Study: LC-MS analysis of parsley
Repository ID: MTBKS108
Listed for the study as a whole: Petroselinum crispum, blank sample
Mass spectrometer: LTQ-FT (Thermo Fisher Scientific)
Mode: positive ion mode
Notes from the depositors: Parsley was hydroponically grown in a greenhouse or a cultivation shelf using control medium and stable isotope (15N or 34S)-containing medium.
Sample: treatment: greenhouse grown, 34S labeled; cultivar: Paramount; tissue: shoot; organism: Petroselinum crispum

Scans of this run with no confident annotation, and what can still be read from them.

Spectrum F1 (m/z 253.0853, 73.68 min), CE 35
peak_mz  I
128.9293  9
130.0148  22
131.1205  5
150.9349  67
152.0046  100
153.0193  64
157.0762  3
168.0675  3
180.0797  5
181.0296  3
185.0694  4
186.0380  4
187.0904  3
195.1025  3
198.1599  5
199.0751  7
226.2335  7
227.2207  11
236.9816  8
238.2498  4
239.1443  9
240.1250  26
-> Composition C16H13O3+; not identified further. A better scan would help confirm this. Much of the strong signal is not assigned to this ion.

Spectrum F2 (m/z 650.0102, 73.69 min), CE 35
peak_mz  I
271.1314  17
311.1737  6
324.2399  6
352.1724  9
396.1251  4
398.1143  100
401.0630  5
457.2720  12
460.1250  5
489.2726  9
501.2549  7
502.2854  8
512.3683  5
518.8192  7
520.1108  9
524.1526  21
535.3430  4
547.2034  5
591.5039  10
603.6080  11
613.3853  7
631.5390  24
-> No confident match or formula. The spectrum may be mixed.

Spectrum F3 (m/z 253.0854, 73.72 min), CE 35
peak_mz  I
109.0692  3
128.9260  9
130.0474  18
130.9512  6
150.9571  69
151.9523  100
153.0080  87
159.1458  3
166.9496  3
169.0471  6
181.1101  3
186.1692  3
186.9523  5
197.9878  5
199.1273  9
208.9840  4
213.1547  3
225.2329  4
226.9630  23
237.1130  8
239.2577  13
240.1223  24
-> Composition C16H13O3+; not identified further. A better scan would help confirm this. Much of the strong signal is not assigned to this ion.

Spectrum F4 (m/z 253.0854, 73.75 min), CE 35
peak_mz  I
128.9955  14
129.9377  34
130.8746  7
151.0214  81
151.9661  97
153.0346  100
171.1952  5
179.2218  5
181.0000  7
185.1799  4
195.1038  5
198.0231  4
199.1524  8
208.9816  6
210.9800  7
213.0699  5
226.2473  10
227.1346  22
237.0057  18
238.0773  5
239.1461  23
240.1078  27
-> Composition C16H13O3+; not identified further. A better scan would help confirm this. Much of the strong signal is not assigned to this ion.

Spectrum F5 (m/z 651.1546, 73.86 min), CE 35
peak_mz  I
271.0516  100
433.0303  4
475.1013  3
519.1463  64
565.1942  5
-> Composition C29H31O17+; not identified further. A better scan would help confirm this.

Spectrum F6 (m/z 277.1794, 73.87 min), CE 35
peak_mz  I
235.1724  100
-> Ion formula probably C17H25O3+. A better scan would help confirm this. Much of the strong signal is not assigned to this ion.

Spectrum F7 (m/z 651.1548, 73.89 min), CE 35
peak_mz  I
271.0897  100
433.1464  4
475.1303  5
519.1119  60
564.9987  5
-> Composition C29H31O17+; not identified further. A better scan would help confirm this. Much of the strong signal is not assigned to this ion.

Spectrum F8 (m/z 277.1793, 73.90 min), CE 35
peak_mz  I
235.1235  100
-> Ion formula probably C17H25O3+. A better scan would help confirm this. Much of the strong signal is not assigned to this ion.

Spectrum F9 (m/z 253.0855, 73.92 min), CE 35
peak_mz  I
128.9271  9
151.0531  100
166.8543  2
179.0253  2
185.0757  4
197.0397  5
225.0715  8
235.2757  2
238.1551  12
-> Ranked ion formulas (unconfirmed): C8H17N2O5S+, score 0.08.

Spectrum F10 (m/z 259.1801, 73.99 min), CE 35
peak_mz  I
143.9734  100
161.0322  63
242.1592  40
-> Composition C16H23N2O+; not identified further. A better scan would help confirm this. Much of the strong signal is not assigned to this ion.

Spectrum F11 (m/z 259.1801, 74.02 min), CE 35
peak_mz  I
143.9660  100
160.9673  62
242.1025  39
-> Composition C16H23N2O+; not identified further. A better scan would help confirm this. Much of the strong signal is not assigned to this ion.

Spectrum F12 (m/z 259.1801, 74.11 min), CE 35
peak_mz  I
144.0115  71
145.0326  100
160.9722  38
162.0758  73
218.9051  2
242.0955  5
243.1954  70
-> Composition C16H23N2O+; not identified further. A better scan would help confirm this. Much of the strong signal is not assigned to this ion.

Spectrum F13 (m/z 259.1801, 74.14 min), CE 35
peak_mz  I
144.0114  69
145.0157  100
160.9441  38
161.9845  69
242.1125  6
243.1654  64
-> Composition C16H23N2O+; not identified further. A better scan would help confirm this. Much of the strong signal is not assigned to this ion.

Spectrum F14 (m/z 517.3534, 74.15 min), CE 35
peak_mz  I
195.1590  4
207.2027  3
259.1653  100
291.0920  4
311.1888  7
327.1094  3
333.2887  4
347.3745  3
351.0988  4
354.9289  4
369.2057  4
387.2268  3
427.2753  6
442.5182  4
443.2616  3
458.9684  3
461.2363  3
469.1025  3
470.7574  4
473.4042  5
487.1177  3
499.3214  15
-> Ion formula probably C32H45N4O2+. Another ion of the same compound would help confirm this.

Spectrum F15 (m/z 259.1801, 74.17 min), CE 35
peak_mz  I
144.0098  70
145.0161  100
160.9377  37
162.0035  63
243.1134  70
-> Composition C16H23N2O+; not identified further. A better scan would help confirm this. Much of the strong signal is not assigned to this ion.

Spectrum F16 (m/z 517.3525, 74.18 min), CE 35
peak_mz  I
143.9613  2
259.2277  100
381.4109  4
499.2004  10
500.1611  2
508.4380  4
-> Ion formula probably C32H45N4O2+. Another ion of the same compound would help confirm this.

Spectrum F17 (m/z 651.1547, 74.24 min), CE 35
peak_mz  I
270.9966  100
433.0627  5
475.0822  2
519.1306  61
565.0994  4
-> Composition C29H31O17+; not identified further. A better scan would help confirm this. Much of the strong signal is not assigned to this ion.

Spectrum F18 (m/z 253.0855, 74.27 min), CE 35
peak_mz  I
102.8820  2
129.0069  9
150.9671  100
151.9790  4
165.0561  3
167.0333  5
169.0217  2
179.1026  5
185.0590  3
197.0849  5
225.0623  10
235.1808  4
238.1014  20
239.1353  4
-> Composition C16H13O3+; not identified further. A better scan would help confirm this. Much of the strong signal is not assigned to this ion.

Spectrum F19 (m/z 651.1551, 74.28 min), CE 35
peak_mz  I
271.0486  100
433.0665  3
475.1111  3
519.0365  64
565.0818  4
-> Composition C29H31O17+; not identified further. A better scan would help confirm this. Much of the strong signal is not assigned to this ion.

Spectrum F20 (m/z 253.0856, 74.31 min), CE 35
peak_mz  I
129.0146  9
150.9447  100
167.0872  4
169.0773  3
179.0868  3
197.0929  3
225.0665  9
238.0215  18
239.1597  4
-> Composition C16H13O3+; not identified further. A better scan would help confirm this. Much of the strong signal is not assigned to this ion.

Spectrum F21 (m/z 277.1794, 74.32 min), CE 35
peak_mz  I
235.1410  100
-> Composition C17H25O3+; not identified further. A better scan would help confirm this. Much of the strong signal is not assigned to this ion.

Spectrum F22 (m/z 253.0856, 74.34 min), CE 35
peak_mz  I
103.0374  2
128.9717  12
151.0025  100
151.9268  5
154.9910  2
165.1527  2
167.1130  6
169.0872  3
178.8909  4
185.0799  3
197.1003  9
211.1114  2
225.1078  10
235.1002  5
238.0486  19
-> Composition C16H13O3+; not identified further. A better scan would help confirm this. Much of the strong signal is not assigned to this ion.
